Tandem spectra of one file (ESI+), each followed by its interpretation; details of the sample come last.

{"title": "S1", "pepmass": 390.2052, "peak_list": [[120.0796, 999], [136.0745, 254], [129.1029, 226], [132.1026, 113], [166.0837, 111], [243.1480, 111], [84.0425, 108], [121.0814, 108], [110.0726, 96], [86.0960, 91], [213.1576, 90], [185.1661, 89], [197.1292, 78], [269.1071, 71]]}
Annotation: By mass alone: 86.0960 C5H12N+. Eluted at 4.2 min.

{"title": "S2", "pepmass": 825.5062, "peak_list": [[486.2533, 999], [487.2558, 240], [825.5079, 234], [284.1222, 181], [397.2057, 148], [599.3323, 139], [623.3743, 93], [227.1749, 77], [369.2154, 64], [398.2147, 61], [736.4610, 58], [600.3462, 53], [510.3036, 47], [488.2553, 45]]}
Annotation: Best ion formula, uncertain: C39H69N8O11+. Eluted at 4.2 min.
Peak assignments: 825.5079 = precursor; 623.3743 = C30H51N6O8+; 600.3462 = C29H50N3O10+; 599.3323 = C22H47N8O11+; 510.3036 = C27H44NO8+; 486.2533 = C21H36N5O8+; 369.2154 = C22H29N2O3+; 284.1222 = C12H18N3O5+; 227.1749 = C12H23N2O2+

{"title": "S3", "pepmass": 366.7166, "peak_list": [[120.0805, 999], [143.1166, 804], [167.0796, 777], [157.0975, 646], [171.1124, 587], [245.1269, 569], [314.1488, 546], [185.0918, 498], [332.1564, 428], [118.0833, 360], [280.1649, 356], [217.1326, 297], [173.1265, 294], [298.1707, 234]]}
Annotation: By mass alone: 120.0805 C8H10N+. Eluted at 4.2 min.

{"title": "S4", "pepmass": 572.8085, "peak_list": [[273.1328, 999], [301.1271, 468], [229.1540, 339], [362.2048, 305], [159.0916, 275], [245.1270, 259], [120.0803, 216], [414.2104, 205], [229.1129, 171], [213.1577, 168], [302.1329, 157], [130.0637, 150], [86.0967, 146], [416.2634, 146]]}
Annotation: By mass alone: 159.0916 C10H11N2+, 120.0803 C8H10N+, 86.0967 C5H12N+. Eluted at 4.3 min.

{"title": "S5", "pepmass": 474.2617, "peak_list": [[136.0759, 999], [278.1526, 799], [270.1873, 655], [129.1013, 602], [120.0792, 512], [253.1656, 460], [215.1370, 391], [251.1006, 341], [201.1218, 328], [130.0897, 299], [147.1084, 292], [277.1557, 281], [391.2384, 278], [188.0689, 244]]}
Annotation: By mass alone: 129.1013 C6H13N2O+. Eluted at 4.3 min.

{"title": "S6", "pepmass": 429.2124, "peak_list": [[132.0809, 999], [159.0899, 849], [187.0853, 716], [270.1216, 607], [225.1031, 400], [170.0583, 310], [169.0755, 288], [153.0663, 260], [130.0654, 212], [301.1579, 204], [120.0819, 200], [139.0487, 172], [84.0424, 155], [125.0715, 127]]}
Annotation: Best ion formula, uncertain: C22H29N4O5+. Eluted at 4.3 min.
Peak assignments: 187.0853 = C11H11N2O+; 170.0583 = C9H6N4+•; 169.0755 = C11H9N2+; 153.0663 = C7H9N2O2+; 132.0809 = C9H10N+; 130.0654 = C9H8N+; 125.0715 = C6H9N2O+

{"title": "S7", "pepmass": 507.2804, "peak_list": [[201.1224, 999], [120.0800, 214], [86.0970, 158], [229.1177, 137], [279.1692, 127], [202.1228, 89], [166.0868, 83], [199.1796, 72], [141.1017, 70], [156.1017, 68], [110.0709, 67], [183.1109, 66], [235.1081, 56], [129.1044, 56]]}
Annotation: [M+H]+ of C25H38N4O7; a weak lead is CC(C)CC(NC(=O)C(NC(=O)C(N)CCC(=O)O)C(C)C)C(=O)NC(Cc1ccccc1)C(=O)O or something close to it. Eluted at 4.3 min.
Peak assignments: 279.1692 = C15H23N2O3+; 229.1177 = C10H17N2O4+; 201.1224 = C9H17N2O3+; 199.1796 = C11H23N2O+; 156.1017 = C8H14NO2+; 141.1017 = C7H13N2O+; 120.0800 = C8H10N+; 110.0709 = C5H8N3+; 86.0970 = C5H12N+

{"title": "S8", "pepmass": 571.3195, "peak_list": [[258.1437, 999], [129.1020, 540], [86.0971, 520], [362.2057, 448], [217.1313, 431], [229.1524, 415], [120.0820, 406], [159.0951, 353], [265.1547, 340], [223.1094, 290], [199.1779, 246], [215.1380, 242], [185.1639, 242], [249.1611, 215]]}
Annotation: By mass alone: 129.1020 C6H13N2O+. Eluted at 4.3 min.

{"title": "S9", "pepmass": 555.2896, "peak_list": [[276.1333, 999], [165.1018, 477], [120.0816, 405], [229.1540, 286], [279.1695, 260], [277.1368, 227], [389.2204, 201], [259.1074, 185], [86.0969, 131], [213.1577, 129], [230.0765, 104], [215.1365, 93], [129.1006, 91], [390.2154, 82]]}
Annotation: By mass alone: 165.1018 C9H13N2O+. Eluted at 4.4 min.

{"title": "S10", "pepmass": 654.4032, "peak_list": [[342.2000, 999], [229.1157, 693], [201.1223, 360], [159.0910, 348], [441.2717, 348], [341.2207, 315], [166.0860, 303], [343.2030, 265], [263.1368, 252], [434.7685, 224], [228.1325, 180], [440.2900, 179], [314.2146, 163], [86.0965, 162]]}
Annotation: By mass alone: 166.0860 C9H12NO2+, 159.0910 C10H11N2+, 86.0965 C5H12N+. Eluted at 4.4 min.

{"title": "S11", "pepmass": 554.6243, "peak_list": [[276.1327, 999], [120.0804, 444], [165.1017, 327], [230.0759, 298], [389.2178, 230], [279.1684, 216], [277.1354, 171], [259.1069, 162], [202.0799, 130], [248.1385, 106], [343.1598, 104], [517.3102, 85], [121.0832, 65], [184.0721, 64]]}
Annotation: By mass alone: 165.1017 C9H13N2O+, 120.0804 C8H10N+. Eluted at 4.4 min.

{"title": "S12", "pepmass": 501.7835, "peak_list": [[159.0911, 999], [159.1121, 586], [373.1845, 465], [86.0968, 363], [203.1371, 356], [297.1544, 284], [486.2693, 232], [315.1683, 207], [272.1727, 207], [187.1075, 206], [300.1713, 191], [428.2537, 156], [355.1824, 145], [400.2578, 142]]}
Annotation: By mass alone: 159.1121 C7H15N2O2+, 159.0911 C10H11N2+. Eluted at 4.4 min.

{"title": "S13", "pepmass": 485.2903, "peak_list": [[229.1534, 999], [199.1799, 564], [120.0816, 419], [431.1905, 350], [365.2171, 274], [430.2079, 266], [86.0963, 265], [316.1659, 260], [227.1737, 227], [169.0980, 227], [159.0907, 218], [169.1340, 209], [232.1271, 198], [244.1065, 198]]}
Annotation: By mass alone: 159.0907 C10H11N2+, 86.0963 C5H12N+. Eluted at 4.4 min.

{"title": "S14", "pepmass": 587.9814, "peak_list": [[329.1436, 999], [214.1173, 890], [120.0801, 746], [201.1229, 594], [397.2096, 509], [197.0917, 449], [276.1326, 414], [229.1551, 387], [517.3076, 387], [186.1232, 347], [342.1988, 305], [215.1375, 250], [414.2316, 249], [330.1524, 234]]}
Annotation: By mass alone: 120.0801 C8H10N+. Eluted at 4.5 min.

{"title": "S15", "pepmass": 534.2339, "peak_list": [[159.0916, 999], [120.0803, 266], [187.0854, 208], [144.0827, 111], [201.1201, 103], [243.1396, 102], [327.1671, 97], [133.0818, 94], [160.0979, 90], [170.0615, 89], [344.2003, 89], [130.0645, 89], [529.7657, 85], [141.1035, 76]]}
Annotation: Best ion formula, uncertain: C28H32N5O6+. Eluted at 4.5 min.
Peak assignments: 344.2003 = C24H26NO+; 187.0854 = C11H11N2O+; 159.0916 = C10H11N2+; 130.0645 = C9H8N+; 120.0803 = C8H10N+

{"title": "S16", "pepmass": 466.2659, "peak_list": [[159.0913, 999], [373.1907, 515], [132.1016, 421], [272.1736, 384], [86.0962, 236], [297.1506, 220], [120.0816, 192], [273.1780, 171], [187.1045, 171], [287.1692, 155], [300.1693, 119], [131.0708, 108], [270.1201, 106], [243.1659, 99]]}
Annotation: By mass alone: 159.0913 C10H11N2+, 132.1016 C6H14NO2+, 86.0962 C5H12N+. Eluted at 4.5 min.

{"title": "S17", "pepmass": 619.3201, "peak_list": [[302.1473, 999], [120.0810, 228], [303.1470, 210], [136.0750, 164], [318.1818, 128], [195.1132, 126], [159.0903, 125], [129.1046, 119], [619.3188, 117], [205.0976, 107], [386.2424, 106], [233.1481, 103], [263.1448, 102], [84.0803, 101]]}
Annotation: By mass alone: 136.0750 C8H10NO+, 84.0803 C5H10N+. Eluted at 4.5 min.

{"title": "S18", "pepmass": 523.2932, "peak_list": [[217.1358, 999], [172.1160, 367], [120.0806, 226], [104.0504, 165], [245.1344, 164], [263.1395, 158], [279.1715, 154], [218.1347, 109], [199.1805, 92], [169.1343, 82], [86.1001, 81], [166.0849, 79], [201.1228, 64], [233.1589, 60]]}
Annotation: C26H43N4O5S+; most likely C26H42N4O5S as [M+H]+. No structure assigned. Eluted at 4.6 min.
Peak assignments: 279.1715 = C18H21N3+•; 245.1344 = C16H21S+; 217.1358 = C10H21N2OS+; 201.1228 = C9H17N2O3+; 199.1805 = C11H23N2O+; 166.0849 = C9H12NO2+; 120.0806 = C8H10N+

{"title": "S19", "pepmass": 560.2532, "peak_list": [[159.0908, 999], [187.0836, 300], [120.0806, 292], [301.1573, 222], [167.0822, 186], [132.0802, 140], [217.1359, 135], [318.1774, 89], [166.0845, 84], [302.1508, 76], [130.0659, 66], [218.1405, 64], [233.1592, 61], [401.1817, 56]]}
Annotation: C27H38N5O6S+; most likely C27H37N5O6S as [M+H]+. No structure assigned. This scan alone may not settle the call. Eluted at 4.6 min.
Peak assignments: 233.1592 = C9H21N4O3+; 217.1359 = C10H21N2OS+; 159.0908 = C10H11N2+; 132.0802 = C9H10N+; 120.0806 = C8H10N+

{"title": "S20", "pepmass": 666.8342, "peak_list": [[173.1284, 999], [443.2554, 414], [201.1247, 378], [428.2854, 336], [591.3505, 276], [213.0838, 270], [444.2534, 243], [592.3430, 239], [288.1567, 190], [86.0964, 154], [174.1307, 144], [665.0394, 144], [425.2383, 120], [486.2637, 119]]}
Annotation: By mass alone: 173.1284 C8H17N2O2+, 86.0964 C5H12N+. Eluted at 4.6 min.

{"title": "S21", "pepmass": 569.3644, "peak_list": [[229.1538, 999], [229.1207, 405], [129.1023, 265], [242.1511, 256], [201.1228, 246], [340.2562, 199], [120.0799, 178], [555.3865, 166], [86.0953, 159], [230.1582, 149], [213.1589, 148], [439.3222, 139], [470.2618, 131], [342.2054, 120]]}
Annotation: Best ion formula, uncertain: C27H49N6O7+. This scan alone may not settle the call. Eluted at 4.6 min.
Peak assignments: 439.3222 = C18H43N6O6+; 340.2562 = C16H32N6O2+•; 229.1538 = C11H21N2O3+; 229.1207 = C15H17O2+; 213.1589 = C11H21N2O2+; 201.1228 = C9H17N2O3+; 129.1023 = C6H13N2O+; 120.0799 = C8H10N+; 86.0953 = C5H12N+

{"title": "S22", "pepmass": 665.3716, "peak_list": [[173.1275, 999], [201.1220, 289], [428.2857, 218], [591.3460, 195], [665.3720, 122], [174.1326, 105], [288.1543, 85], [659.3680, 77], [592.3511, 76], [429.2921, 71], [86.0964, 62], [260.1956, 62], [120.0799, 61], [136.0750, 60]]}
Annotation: By mass alone: 173.1275 C8H17N2O2+, 136.0750 C8H10NO+, 120.0799 C8H10N+, 86.0964 C5H12N+. Eluted at 4.6 min.

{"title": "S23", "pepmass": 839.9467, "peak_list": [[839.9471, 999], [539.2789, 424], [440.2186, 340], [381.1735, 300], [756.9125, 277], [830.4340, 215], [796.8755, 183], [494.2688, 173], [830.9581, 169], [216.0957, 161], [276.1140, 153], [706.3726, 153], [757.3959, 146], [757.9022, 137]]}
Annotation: No annotation. Eluted at 4.7 min.

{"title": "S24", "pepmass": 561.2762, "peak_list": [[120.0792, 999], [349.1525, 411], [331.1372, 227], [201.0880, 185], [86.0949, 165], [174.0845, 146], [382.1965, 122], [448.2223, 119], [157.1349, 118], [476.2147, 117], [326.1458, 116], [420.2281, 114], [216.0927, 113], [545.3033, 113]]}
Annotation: No annotation. Eluted at 4.8 min.

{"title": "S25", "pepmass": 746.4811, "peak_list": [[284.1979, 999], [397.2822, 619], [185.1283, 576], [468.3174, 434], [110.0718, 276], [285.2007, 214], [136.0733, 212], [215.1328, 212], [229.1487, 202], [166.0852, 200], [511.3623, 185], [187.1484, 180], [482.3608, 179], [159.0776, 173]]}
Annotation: Best ion formula, uncertain: C38H64N7O8+. This scan alone may not settle the call. Eluted at 4.8 min.
Peak assignments: 482.3608 = C31H48NO3+; 468.3174 = C23H42N5O5+; 187.1484 = C14H19+; 185.1283 = C9H17N2O2+; 166.0852 = C9H12NO2+; 159.0776 = C9H9N3+•; 110.0718 = C5H8N3+

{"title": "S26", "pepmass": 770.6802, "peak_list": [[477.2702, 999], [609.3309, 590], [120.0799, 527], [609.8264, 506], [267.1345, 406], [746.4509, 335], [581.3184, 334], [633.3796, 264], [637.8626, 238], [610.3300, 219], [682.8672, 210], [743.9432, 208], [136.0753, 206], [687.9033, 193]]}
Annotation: By mass alone: 136.0753 C8H10NO+, 120.0799 C8H10N+. Eluted at 4.8 min.

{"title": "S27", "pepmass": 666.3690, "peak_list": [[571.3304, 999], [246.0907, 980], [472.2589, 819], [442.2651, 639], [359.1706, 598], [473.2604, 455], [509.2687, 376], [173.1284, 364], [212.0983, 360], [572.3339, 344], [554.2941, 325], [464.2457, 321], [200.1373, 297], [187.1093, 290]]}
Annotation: By mass alone: 173.1284 C8H17N2O2+. Eluted at 4.8 min.

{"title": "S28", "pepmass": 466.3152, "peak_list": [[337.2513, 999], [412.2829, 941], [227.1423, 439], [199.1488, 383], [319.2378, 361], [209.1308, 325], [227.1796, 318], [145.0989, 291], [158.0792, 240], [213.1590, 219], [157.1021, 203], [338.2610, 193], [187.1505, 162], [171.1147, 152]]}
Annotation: Ion formula C26H44NO6+; adduct and structure open. Another ion of the same compound would help confirm this. Eluted at 5.1 min.

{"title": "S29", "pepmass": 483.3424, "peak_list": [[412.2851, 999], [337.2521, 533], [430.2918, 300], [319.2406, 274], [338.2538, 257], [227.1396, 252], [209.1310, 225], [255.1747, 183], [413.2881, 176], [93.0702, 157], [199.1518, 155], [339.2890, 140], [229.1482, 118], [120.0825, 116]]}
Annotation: Best ion formula, uncertain: C26H47N2O6+. Eluted at 5.1 min.

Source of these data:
Species: Homo sapiens
Instrument: maXis
This injection: method: Bruker maXis Impact II, C18 reversed-phase LC-MS/MS; material: sputum; clinical group: cystic fibrosis; extract: ethyl acetate and methanol
Title: Longitudinal CF Sputum Samples
Accession: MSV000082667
